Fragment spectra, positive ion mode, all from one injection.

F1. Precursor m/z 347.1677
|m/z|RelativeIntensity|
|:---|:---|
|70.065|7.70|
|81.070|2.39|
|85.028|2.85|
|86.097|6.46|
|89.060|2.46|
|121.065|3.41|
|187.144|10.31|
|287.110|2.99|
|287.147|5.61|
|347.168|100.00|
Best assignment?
Neutral losses: C2H4O2 to 287.147. Low-mass fragments fit 86.097 C5H12N+, 85.028 C4H5O2+, 70.065 C4H8N+. Possible markers: 86.097 (leucine or isoleucine immonium), 70.065 (proline immonium). Elutes at 2.6 min.

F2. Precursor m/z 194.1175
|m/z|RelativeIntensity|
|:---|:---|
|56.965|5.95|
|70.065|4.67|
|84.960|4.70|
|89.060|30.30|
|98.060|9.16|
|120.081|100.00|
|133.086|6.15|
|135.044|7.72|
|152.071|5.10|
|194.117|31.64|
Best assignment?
Ion C11H16NO2+, likely [M+H]+ of C11H15NO2; structure open. Elutes at 2.6 min.
Structure candidates for C11H15NO2 [M+H]+, most likely first: Ethyl L-phenylalanate, CCOC(=O)C(N)Cc1ccccc1 (0.28); none of these (0.72)

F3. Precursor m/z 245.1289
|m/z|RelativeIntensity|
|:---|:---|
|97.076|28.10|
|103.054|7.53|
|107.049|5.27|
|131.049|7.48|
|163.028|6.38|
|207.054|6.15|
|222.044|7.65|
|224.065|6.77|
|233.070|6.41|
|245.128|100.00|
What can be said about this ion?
Ion C14H17N2O2+, likely [M+H]+ of C14H16N2O2; structure open. Elutes at 2.6 min.

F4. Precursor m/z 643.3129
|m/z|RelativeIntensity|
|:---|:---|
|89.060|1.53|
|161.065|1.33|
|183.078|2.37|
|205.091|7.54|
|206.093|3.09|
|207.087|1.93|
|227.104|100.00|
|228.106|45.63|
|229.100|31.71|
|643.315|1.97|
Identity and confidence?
Best ion formula, uncertain: C26H52NaO16+. A better scan would help confirm this. Elutes at 2.6 min.

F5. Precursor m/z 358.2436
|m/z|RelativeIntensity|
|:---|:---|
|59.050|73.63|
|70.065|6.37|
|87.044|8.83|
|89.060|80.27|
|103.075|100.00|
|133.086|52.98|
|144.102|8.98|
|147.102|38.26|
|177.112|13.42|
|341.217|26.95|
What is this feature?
Neutral losses: NH3 to 341.217. [M+NH4]+ of C15H32O8, probably COCCOCCOCCOCCOCCOCCOCCO. Class: Organooxygen compounds. Elutes at 2.7 min.
Structure candidates for C15H32O8 [M+NH4]+, most likely first: COCCOCCOCCOCCOCCOCCOCCO (0.78); none of these (0.22)

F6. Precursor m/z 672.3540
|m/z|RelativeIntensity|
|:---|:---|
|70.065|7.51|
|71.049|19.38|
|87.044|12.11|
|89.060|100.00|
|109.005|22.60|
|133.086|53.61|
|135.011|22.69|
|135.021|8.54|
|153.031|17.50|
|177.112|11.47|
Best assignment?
Low-mass fragments fit 89.060 C4H9O2+, 87.044 C4H7O2+, 71.049 C4H7O+. Possible markers: 89.060 (polyethylene glycol unit). Elutes at 2.7 min.

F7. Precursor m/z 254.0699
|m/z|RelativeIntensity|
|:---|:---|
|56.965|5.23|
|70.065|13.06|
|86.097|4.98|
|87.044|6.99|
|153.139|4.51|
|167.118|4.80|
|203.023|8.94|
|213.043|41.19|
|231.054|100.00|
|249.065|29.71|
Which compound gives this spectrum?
Likely metal adduct ion. Elutes at 2.7 min.

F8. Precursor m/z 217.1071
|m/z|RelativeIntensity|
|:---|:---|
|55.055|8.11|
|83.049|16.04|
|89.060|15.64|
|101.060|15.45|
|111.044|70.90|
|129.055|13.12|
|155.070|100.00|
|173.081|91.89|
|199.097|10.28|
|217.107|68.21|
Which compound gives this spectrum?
Neutral losses: H2O to 199.097. Tentatively Lactone G (AA-DEG), O=C1CCCCC(=O)OCCOCCO1 (C10H16O5, [M+H]+). Elutes at 2.7 min.
Structure candidates for C10H16O5 [M+H]+, most likely first: Lactone G (AA-DEG), O=C1CCCCC(=O)OCCOCCO1 (0.63); none of these (0.37)

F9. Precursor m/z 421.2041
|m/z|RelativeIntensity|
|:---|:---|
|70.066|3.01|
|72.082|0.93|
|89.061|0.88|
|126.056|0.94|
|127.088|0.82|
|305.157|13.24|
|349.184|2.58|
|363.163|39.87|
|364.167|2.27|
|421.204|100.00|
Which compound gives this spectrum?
Best ion formula, uncertain: C17H34NaO10+. Elutes at 2.7 min.

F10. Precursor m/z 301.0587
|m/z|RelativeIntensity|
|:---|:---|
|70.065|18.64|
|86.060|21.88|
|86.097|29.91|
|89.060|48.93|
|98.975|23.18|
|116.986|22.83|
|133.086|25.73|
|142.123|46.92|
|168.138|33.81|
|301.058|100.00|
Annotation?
Likely metal adduct ion. A better scan would help confirm this. Elutes at 2.7 min.

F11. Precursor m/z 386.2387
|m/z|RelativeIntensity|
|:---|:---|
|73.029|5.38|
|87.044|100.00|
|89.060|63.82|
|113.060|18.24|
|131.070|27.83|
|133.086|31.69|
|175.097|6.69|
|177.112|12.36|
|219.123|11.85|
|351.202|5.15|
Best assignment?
Ion C16H36NO9+, likely [M+NH4]+ of C16H32O9; structure open. Elutes at 2.7 min.
Structure candidates for C16H32O9 [M+NH4]+, most likely first: COC(=O)CCOCCOCCOCCOCCOCCOCCO (0.13); none of these (0.87)

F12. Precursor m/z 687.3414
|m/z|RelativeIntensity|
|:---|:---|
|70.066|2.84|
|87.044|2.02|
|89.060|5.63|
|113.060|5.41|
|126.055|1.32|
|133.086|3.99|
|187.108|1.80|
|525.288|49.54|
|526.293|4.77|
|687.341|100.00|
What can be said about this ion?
Neutral losses: C6H10O5 to 525.288. Ion C28H56NaO17+, likely [M+Na]+ of C28H56O17; structure open. Elutes at 2.7 min.
Structure candidates for C28H56O17 [M+Na]+, most likely first: OCCOCCOCCOCCOCCOCCOCCOCCOCCOCCOCCOC1OC(CO)C(O)C(O)C1O (in silico) (0.18); none of these (0.82)

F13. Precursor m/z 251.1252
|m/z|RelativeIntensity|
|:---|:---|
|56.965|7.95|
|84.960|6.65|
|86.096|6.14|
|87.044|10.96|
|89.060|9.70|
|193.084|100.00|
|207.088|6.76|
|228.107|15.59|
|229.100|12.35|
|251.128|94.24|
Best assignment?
Low-mass fragments fit 89.060 C4H9O2+, 87.044 C4H7O2+, 86.096 C5H12N+. Elutes at 2.7 min.

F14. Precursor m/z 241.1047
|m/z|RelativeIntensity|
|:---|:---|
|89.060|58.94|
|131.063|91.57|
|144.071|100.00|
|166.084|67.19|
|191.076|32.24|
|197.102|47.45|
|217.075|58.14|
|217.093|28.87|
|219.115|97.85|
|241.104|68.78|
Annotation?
Low-mass fragments fit 89.060 C4H9O2+. Possible markers: 89.060 (polyethylene glycol unit). Elutes at 2.7 min.

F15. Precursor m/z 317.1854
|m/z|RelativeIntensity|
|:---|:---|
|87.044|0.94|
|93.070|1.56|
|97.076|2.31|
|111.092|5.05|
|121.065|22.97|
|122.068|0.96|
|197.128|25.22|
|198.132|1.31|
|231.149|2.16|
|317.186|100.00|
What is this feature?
Best ion formula, uncertain: C18H25N2O3+. A better scan would help confirm this. Elutes at 2.7 min.
Structure candidates for C18H21NO3 [M+NH4]+, most likely first: Hydrocodone, COc1ccc2c3c1OC1C(=O)CCC4C(C2)N(C)CCC314 (0.10); Codeine, COc1ccc2c3c1OC1C(O)C=CC4C(C2)N(C)CCC341 (0.06); Heterocodeine, COC1C=CC2C3Cc4ccc(O)c5c4C2(CCN3C)C1O5 (0.03); none of these (0.81)

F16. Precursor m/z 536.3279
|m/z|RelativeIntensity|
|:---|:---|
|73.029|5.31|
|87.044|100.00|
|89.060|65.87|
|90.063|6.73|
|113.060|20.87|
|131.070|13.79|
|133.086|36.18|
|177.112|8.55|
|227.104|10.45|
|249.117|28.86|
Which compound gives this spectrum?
Ion C22H50NO13+, likely [M+NH4]+ of C22H46O13; structure open. Elutes at 2.7 min.

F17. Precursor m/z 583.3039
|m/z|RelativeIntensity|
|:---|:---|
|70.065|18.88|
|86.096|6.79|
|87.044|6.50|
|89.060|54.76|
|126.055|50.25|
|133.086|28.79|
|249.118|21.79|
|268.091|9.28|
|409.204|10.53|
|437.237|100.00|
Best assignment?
Low-mass fragments fit 126.055 C6H8NO2+, 89.060 C4H9O2+, 70.065 C4H8N+. Possible markers: 89.060 (polyethylene glycol unit), 70.065 (proline immonium). Elutes at 2.7 min.

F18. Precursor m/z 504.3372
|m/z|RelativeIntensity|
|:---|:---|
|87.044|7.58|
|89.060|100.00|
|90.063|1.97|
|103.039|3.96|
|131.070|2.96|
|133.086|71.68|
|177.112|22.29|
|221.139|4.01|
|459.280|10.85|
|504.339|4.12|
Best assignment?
Neutral losses: C2H7N to 459.280. Tentatively CCOCCOCCOCCOCCOCCOCCOCCOCCOCCOCCO (C22H46O11, [M+NH4]+). Class: Organooxygen compounds. Elutes at 2.8 min.
Structure candidates for C22H46O11 [M+NH4]+, most likely first: CCOCCOCCOCCOCCOCCOCCOCCOCCOCCOCCO (0.64); OCCOCCOCCOCCOCCCCOCCOCCOCCOCCOCCO (0.03); none of these (0.33)

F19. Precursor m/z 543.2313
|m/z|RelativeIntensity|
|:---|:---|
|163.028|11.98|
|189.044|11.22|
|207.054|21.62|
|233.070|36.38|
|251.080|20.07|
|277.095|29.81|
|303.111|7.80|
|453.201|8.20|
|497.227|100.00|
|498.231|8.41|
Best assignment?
Neutral losses: CH2O2 to 497.227. Best ion formula, uncertain: C26H36N2NaO9+. This ion alone may not settle the call. Elutes at 2.8 min.

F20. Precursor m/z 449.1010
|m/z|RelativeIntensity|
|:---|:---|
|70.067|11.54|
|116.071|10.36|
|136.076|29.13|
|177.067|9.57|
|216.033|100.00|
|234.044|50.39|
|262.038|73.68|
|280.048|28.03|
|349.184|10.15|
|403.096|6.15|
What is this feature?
Low-mass fragments fit 116.071 C5H10NO2+. Ranked ion formulas (unconfirmed): C20H21N2O8S+ (84% of fragment height). Top candidate: [M+H]+ of C20H20N2O8S. Elutes at 2.8 min.

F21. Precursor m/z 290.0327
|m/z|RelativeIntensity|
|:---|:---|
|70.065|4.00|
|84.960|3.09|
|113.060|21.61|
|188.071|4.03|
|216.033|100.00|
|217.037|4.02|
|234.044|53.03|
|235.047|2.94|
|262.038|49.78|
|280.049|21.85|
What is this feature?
Likely calcium adduct ion: CaC12H12NO5+. Elutes at 2.8 min.

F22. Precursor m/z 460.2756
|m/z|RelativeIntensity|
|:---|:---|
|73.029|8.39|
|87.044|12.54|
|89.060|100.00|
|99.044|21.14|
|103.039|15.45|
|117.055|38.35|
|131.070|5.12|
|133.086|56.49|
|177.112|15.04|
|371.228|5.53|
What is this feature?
Tentatively O=C(O)CCOCCOCCOCCOCCOCCOCCOCCOCCO (C19H38O11, [M+NH4]+). Elutes at 2.8 min.
Structure candidates for C19H38O11 [M+NH4]+, most likely first: O=C(O)CCOCCOCCOCCOCCOCCOCCOCCOCCO (0.53); none of these (0.47)

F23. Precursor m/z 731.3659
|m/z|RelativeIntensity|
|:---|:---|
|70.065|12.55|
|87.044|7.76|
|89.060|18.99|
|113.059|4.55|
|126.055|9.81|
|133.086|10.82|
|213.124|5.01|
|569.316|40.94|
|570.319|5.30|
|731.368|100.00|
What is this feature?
Neutral losses: C6H10O5 to 569.316. Low-mass fragments fit 89.060 C4H9O2+, 87.044 C4H7O2+, 70.065 C4H8N+. Possible markers: 89.060 (polyethylene glycol unit), 70.065 (proline immonium). Elutes at 2.8 min.

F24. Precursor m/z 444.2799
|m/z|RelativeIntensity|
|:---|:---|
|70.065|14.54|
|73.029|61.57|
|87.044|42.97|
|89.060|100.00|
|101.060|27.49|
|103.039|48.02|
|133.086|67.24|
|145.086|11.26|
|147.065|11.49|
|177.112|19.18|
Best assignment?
Best ion formula, uncertain: C19H42NO10+. Elutes at 2.8 min.
Structure candidates for C19H38O10 [M+NH4]+, most likely first: CCOC(=O)CCOCCOCCOCCOCCOCCOCCOCCO (0.45); none of these (0.55)

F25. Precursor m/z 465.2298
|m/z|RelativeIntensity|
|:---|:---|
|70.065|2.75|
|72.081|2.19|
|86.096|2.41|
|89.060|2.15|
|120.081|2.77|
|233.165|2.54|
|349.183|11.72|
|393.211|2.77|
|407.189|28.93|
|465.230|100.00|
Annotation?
Best ion formula, uncertain: C19H38NaO11+. This ion alone may not settle the call. Elutes at 2.8 min.

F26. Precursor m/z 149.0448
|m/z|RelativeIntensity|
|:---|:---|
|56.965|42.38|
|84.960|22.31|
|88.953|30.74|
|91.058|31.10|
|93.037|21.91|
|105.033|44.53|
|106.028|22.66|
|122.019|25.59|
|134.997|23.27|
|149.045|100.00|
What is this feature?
Best ion formula, uncertain: C5H9O5+. The call may need more than this one scan. Some main peaks are unassigned, so the spectrum may be mixed. Elutes at 2.8 min.

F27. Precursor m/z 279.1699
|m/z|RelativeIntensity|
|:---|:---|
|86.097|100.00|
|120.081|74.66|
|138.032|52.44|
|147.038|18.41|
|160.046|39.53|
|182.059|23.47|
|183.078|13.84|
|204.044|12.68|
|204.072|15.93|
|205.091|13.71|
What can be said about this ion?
Ion C15H23N2O3+, likely [M+H]+ of C15H22N2O3; structure open. Elutes at 2.8 min.

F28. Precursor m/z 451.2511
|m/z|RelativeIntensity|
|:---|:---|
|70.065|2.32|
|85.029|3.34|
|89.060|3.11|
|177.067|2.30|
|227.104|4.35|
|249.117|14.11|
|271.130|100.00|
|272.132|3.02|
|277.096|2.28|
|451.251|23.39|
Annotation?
The ion is C19H40NaO10+. This ion alone may not settle the call. Some main peaks are unassigned, so the spectrum may be mixed. Elutes at 2.8 min.

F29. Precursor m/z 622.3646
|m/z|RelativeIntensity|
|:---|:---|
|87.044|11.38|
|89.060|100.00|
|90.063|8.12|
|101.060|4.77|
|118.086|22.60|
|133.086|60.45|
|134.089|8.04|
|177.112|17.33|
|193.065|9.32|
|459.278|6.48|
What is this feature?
Best ion formula, uncertain: C26H56NO15+. Elutes at 2.9 min.

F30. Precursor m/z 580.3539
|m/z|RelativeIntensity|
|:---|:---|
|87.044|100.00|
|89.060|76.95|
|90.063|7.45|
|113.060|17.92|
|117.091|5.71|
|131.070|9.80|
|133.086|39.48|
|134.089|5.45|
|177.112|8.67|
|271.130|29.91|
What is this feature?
Ion C24H54NO14+, likely [M+NH4]+ of C24H50O14; structure open. Class: Organooxygen compounds. Elutes at 2.9 min.
Structure candidates for C24H50O14 [M+NH4]+, most likely first: OCCOCCOCCOCCOCCOCCOOCCOCCOCCOCCOCCOCCO (0.19); OCCOCCOCCOCCOCCOCCOCCOCCOCCOCCOCCOCCOO (0.05); none of these (0.76)

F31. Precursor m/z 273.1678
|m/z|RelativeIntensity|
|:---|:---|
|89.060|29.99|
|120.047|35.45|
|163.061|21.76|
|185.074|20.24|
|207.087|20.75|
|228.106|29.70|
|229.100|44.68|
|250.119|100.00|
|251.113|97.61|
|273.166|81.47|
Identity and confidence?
Best ion formula, uncertain: C12H26NaO5+. This ion alone may not settle the call. Elutes at 2.9 min.

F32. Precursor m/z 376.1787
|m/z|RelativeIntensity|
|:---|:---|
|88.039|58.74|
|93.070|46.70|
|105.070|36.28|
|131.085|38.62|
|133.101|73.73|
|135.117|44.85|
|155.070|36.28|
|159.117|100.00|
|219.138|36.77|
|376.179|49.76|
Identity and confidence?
Best ion formula, uncertain: C17H30NO6S+. Elutes at 2.9 min.

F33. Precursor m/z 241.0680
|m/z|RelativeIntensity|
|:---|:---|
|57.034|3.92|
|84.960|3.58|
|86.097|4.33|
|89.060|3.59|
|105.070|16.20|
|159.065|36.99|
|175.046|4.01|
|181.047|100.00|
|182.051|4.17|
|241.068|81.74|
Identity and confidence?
Neutral losses: C2H4O2 to 181.047. [M+Na]+ of C9H14O6, probably triacetin, CC(=O)OCC(COC(C)=O)OC(C)=O. Class: Glycerolipids. Elutes at 2.9 min.
Structure candidates for C9H14O6 [M+Na]+, most likely first: triacetin, CC(=O)OCC(COC(C)=O)OC(C)=O (0.88); none of these (0.12)

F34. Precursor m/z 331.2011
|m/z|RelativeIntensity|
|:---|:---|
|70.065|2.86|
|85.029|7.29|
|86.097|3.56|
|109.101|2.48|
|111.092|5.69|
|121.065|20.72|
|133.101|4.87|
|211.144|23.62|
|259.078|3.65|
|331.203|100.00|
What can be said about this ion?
Best ion formula, uncertain: C19H27N2O3+. Elutes at 2.9 min.

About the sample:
Organism: Homo sapiens
Acquired on: Q Exactive
Study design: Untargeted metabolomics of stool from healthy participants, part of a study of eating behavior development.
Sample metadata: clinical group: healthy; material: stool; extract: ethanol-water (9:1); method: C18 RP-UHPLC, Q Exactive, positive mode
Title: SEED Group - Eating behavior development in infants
